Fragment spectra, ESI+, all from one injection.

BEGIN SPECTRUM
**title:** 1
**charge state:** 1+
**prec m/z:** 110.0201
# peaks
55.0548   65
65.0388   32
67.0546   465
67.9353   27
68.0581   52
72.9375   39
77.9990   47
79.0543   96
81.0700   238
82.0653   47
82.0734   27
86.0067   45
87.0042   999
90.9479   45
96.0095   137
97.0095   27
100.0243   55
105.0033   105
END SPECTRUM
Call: Likely magnesium adduct ion: MgC2H4N3O+. This scan alone may not settle the call. RT = 125 s

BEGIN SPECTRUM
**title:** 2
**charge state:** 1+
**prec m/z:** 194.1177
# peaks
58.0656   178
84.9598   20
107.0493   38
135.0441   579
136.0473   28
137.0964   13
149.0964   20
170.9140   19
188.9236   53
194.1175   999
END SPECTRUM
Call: Tentatively (4-carboxyphenyl)methyl-trimethylazanium, C[N+](C)(C)Cc1ccc(C(=O)O)cc1 (C11H16NO2, [M]+). RT = 126 s.
Chance of each structure for C11H16NO2 [M]+: 0.56 (4-carboxyphenyl)methyl-trimethylazanium, C[N+](C)(C)Cc1ccc(C(=O)O)cc1 | 0.06 (3-carboxyphenyl)methyl-trimethylazanium, C[N+](C)(C)Cc1cccc(C(=O)O)c1 | 0.38 none of these
Peak formulas, by exact mass: m/z 194.1175 precursor | m/z 135.0441 C8H7O2+ (C3H9N lost) | m/z 107.0493 C7H7O+ (C4H9NO lost) | m/z 58.0656 C3H8N+

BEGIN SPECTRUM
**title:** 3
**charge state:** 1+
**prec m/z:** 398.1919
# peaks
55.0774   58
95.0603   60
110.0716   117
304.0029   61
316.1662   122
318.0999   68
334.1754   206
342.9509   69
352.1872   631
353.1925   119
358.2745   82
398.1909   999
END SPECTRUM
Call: Mass differences fit CH2O2 to 352.1872, CH2O2 + H2O to 334.1754. By mass alone: 110.0716 C5H8N3+, 95.0603 C5H7N2+. Commonly read as 110.0716 (histidine immonium), though other structures fit. Candidate ion formulas, none certain: C18H28N3O7+, score 0.38. RT = 131 s

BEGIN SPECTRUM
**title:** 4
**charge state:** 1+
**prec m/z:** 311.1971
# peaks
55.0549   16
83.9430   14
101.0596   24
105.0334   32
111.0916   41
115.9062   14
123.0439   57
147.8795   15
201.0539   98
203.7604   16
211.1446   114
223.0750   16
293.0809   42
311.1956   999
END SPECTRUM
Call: Ion formula probably C16H27N2O4+. This ion alone may not settle the call. RT = 131 s.
Peak formulas, by exact mass: m/z 311.1956 precursor | m/z 211.1446 C11H19N2O2+ | m/z 123.0439 C7H7O2+ | m/z 111.0916 C6H11N2+ | m/z 105.0334 C7H5O+ | m/z 101.0596 C5H9O2+ | m/z 55.0549 C4H7+

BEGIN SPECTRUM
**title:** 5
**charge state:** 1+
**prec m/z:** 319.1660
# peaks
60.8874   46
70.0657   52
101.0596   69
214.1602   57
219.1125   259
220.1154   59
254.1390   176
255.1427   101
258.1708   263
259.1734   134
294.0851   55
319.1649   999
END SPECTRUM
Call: By mass alone: 101.0596 C5H9O2+, 70.0657 C4H8N+. Commonly read as 70.0657 (proline immonium), though other structures fit. RT = 132 s

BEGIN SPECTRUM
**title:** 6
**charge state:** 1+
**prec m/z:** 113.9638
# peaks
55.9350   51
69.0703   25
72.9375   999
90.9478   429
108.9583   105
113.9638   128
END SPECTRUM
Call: Likely iron adduct ion: FeC2H4NO+. RT = 133 s

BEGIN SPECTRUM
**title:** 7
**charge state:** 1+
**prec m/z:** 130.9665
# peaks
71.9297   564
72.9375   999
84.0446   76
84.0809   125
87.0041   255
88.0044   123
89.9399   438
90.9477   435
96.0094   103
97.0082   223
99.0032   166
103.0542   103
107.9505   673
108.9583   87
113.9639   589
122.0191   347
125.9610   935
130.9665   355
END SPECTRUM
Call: Likely iron adduct ion: FeC2H5NO2+. RT = 135 s

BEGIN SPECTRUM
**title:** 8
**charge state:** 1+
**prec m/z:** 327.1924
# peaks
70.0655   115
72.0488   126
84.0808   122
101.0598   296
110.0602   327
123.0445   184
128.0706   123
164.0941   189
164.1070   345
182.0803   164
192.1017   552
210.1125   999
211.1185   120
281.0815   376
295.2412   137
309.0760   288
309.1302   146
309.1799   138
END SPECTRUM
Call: By mass alone: 164.1070 C10H14NO+, 128.0706 C6H10NO2+, 123.0445 C7H7O2+, 110.0602 C6H8NO+, 101.0598 C5H9O2+, 84.0808 C5H10N+, 70.0655 C4H8N+. RT = 136 s

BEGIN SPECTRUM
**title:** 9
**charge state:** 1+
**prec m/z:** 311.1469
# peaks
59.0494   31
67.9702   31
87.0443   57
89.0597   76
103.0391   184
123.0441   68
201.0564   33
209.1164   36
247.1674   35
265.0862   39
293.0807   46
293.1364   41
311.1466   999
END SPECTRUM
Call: Ion formula probably C14H24NaO6+. This ion alone may not settle the call. RT = 139 s.
Peak formulas, by exact mass: m/z 311.1466 precursor | m/z 293.1364 C14H22NaO5+ (H2O lost) | m/z 123.0441 C7H7O2+ | m/z 103.0391 C4H7O3+ | m/z 89.0597 C4H9O2+ | m/z 87.0443 C4H7O2+ | m/z 59.0494 C3H7O+

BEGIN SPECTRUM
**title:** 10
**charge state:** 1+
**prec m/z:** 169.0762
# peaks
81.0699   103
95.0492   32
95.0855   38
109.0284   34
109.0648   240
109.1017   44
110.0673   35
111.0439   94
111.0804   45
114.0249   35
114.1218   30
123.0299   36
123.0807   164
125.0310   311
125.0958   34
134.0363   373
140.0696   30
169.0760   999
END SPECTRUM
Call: By mass alone: 95.0855 C7H11+, 81.0699 C6H9+. RT = 141 s

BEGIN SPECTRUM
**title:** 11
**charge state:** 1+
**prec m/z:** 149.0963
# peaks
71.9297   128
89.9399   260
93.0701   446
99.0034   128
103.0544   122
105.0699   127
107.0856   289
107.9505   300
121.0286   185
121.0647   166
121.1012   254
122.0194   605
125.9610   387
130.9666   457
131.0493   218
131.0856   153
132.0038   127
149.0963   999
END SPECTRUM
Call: Composition C10H13O+; not identified further. RT = 142 s

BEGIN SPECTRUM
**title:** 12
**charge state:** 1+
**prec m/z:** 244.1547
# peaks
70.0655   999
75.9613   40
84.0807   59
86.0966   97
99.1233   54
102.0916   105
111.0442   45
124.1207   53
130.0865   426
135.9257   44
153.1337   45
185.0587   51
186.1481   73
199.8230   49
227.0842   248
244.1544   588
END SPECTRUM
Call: Ion formula probably C12H22NO4+. RT = 143 s.
Peak formulas, by exact mass: m/z 244.1544 precursor | m/z 186.1481 C10H20NO2+ (C2H2O2 lost) | m/z 130.0865 C6H12NO2+ | m/z 111.0442 C6H7O2+ | m/z 102.0916 C5H12NO+ | m/z 86.0966 C5H12N+ | m/z 84.0807 C5H10N+ | m/z 70.0655 C4H8N+

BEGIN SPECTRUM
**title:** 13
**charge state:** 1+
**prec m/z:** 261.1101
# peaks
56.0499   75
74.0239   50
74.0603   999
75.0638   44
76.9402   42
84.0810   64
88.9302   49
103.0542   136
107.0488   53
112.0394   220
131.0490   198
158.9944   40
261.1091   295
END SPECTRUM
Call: By mass alone: 131.0490 C9H7O+, 112.0394 C5H6NO2+, 107.0488 C7H7O+, 103.0542 C8H7+, 84.0810 C5H10N+, 74.0603 C3H8NO+, 56.0499 C3H6N+. RT = 144 s

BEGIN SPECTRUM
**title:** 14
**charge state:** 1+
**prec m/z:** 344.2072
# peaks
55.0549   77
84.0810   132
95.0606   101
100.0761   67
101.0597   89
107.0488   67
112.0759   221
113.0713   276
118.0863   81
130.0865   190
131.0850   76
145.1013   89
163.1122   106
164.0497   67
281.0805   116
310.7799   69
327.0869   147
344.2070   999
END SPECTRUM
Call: Ion formula probably C17H30NO6+. This ion alone may not settle the call. RT = 145 s.
Peak formulas, by exact mass: m/z 344.2070 precursor | m/z 163.1122 C11H15O+ | m/z 145.1013 C11H13+ | m/z 131.0850 C10H11+ | m/z 130.0865 C6H12NO2+ | m/z 118.0863 C5H12NO2+ | m/z 112.0759 C6H10NO+ | m/z 107.0488 C7H7O+ | m/z 101.0597 C5H9O2+ | m/z 100.0761 C5H10NO+ | m/z 84.0810 C5H10N+ | m/z 55.0549 C4H7+

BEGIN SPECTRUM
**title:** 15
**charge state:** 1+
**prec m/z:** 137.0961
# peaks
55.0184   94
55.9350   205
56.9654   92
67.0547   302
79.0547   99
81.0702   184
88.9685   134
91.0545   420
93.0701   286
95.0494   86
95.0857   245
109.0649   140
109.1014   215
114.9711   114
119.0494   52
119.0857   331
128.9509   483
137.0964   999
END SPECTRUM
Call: Composition C9H13O+; not identified further. RT = 146 s.
Chance of each structure for C9H12O [M+H]+: 0.06 1-(cyclopenten-1-yl)but-3-en-2-one, C=CC(=O)CC1=CCCC1 | 0.05 nonatrienal, CCC=CC=CC=CC=O | 0.89 none of these
Peak formulas, by exact mass: m/z 137.0964 precursor | m/z 119.0857 C9H11+ (H2O lost) | m/z 109.1014 C8H13+ (CO lost) | m/z 109.0649 C7H9O+ (C2H4 lost) | m/z 95.0857 C7H11+ (C2H2O lost) | m/z 95.0494 C6H7O+ (C3H6 lost) | m/z 93.0701 C7H9+ (C2H4O lost) | m/z 91.0545 C7H7+ (C2H6O lost) | m/z 81.0702 C6H9+ (C3H4O lost) | m/z 79.0547 C6H7+ (C3H6O lost) | m/z 67.0547 C5H7+ (C4H6O lost) | m/z 55.0184 C3H3O+ (C6H10 lost)

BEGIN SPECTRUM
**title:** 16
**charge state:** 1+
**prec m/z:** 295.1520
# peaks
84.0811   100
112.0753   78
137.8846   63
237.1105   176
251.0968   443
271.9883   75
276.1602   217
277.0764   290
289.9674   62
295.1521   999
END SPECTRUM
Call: By mass alone: 112.0753 C6H10NO+, 84.0811 C5H10N+. Commonly read as 84.0811 (lysine or pipecolate immonium), though other structures fit. RT = 146 s

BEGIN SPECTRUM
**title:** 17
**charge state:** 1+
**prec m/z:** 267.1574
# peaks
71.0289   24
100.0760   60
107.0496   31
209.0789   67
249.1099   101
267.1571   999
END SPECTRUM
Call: Ion formula probably C13H24NaO4+. This scan alone may not settle the call. RT = 147 s

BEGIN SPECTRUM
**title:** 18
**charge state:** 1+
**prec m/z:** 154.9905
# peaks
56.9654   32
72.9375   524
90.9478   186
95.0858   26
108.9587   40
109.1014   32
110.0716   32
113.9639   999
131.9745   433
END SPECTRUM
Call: Likely inorganic or metal-containing ion. RT = 148 s

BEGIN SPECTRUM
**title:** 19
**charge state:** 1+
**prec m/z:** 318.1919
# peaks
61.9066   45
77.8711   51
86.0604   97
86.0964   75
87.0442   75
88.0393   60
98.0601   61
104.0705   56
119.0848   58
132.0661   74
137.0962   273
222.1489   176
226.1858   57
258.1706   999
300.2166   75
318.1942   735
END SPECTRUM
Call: Mass differences fit C2H4O2 to 258.1706. By mass alone: 137.0962 C9H13O+, 132.0661 C5H10NO3+, 104.0705 C4H10NO2+, 98.0601 C5H8NO+, 88.0393 C3H6NO2+, 87.0442 C4H7O2+, 86.0964 C5H12N+, 86.0604 C4H8NO+. Candidate ion formulas, none certain: C15H28NO6+, score 0.48. RT = 148 s

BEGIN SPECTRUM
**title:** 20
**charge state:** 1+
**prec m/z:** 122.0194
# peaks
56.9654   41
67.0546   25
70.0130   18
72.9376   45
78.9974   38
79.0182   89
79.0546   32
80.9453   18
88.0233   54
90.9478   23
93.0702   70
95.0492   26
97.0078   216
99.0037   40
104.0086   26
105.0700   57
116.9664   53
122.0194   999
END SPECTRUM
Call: Mass differences fit H2O to 104.0086. RT = 149 s

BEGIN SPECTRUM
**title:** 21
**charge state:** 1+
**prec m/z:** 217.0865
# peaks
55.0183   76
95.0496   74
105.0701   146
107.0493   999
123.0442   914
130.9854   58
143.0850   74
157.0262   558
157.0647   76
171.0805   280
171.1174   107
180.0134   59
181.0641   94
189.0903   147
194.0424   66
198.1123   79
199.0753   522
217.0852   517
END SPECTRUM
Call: Ion formula probably C13H13O3+. RT = 149 s.
Peak formulas, by exact mass: m/z 217.0852 precursor | m/z 199.0753 C13H11O2+ (H2O lost) | m/z 189.0903 C12H13O2+ (CO lost) | m/z 181.0641 C13H9O+ (2 H2O lost) | m/z 171.0805 C12H11O+ (CH2O2 lost) | m/z 157.0647 C11H9O+ (C2H4O2 lost) | m/z 143.0850 C11H11+ (C2H2O3 lost) | m/z 123.0442 C7H7O2+ (C6H6O lost) | m/z 107.0493 C7H7O+ | m/z 105.0701 C8H9+ | m/z 95.0496 C6H7O+ | m/z 55.0183 C3H3O+

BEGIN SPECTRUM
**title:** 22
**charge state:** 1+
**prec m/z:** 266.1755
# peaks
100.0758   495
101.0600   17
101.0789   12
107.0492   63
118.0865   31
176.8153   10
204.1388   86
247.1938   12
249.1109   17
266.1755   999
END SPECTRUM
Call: Ion C15H24NO3+, likely [M+H]+ of C15H23NO3; structure open. RT = 151 s.
Peak formulas, by exact mass: m/z 266.1755 precursor | m/z 204.1388 C13H18NO+ (C2H6O2 lost) | m/z 118.0865 C5H12NO2+ | m/z 107.0492 C7H7O+ | m/z 100.0758 C5H10NO+

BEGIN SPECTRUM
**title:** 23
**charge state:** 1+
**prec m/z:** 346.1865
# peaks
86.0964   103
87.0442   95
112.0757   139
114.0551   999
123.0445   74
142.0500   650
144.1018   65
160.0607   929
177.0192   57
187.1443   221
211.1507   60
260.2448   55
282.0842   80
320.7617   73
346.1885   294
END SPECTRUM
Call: Ion formula probably C16H28NO7+. This spectrum alone may not be enough to confirm it. RT = 152 s.
Peak formulas, by exact mass: m/z 346.1885 precursor | m/z 177.0192 C9H5O4+ | m/z 160.0607 C6H10NO4+ | m/z 123.0445 C7H7O2+ | m/z 87.0442 C4H7O2+

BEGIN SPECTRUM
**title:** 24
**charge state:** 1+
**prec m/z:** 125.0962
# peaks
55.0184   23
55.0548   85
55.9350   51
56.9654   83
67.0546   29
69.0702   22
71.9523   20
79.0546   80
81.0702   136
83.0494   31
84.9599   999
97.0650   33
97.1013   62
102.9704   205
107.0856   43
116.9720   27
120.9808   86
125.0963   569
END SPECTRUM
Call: Ion C8H13O+, likely [M+H]+ of C8H12O; structure open. Some main peaks are unassigned, so the spectrum may be mixed. RT = 152 s

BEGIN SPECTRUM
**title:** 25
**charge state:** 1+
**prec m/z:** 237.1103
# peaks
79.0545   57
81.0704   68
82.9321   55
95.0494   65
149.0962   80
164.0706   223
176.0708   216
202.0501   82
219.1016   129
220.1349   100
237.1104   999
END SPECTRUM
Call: By mass alone: 149.0962 C10H13O+, 95.0494 C6H7O+, 81.0704 C6H9+, 79.0545 C6H7+. RT = 154 s

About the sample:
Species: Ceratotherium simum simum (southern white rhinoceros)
MS platform: Q Exactive
Extract: methanol-water (1:1)
Material: feces
Method: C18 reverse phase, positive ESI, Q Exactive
Setting: zoo
Latitude and longitude as deposited: 32.88 N, 117.23 W
Health: healthy
Sex: female
Data set: SD Zoo - Rhino fecal samples 2019
Tags: Rhino, fecal
Repository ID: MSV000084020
